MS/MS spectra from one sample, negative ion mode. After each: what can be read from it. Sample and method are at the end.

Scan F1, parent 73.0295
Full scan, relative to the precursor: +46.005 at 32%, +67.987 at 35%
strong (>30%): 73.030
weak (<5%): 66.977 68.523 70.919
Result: The ion is C3H5O2-. Possibly formed in the source. Retention 546 s. Energy setting: 40.

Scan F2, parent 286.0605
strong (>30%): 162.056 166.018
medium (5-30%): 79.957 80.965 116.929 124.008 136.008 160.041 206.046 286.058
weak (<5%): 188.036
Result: C8H16NO8S-; most likely C8H17NO8S as [M-H]-. No structure assigned. Estimated probability 0.70. Retention 547 s. Energy setting: 40.
Fragment ions: 80.965 HO3S-; 124.008 C2H6NO3S-; 136.008 C3H6NO3S-; 166.018 C4H8NO4S-; 286.058 C8H16NO8S- (precursor)
Possible structures for C8H17NO8S [M-H]- (probability): O=S(=O)(O)CCNC1OC(CO)C(O)C(O)C1O, p=11%; O=CC(NCCS(=O)(=O)O)C(O)C(O)C(O)CO (in silico), p=6%; O=C(CNCCS(=O)(=O)O)C(O)C(O)C(O)CO, p=4%; none of these, p=79%

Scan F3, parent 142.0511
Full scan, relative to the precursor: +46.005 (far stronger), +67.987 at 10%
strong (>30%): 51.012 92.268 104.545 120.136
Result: Best ion formula, uncertain: C6H8NO3-. Another ion of the same compound would help confirm this. Retention 547 s. Energy setting: 40.

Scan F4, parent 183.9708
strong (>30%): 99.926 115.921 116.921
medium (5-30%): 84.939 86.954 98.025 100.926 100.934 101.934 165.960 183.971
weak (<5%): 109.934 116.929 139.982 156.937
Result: Likely inorganic or metal-containing ion. Estimated probability 0.80. The spectrum may be mixed. Retention 547 s. Energy setting: 40.

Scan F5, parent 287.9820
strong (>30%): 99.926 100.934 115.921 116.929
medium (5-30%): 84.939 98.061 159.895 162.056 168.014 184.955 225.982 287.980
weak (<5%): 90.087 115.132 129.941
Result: Likely inorganic or metal-containing ion. Estimated probability 0.80. Retention 548 s. Energy setting: 40.

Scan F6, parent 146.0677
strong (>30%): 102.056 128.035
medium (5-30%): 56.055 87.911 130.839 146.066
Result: No annotation. The spectrum may be mixed. Retention 548 s. Energy setting: 40.

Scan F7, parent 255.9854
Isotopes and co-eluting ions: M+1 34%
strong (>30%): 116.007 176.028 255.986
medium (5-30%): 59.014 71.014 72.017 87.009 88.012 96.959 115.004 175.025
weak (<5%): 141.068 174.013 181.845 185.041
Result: The ion is C6H7O9S-. What was isolated is the M+1 isotope of that ion. Retention 548 s. Energy setting: 40.

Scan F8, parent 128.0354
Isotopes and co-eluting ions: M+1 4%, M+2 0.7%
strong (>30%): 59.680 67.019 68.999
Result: The ion is C5H6NO3-. Possibly formed in the source. Estimated probability 0.92. Retention 548 s. Energy setting: 40.
Fragment ions: 67.019 C4H3O- (loss of CH3NO2); 68.999 C3HO2- (loss of C2H5NO)

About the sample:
Instrument: Thermo Q Exactive HF-X Orbitrap
Sample: run type: pooled QC; method: negative ion data-dependent MS/MS; chromatography: HILIC; SeQuant ZIC- pHILIC (150 x 2.1mm,5um); material: Blood (serum)
Study: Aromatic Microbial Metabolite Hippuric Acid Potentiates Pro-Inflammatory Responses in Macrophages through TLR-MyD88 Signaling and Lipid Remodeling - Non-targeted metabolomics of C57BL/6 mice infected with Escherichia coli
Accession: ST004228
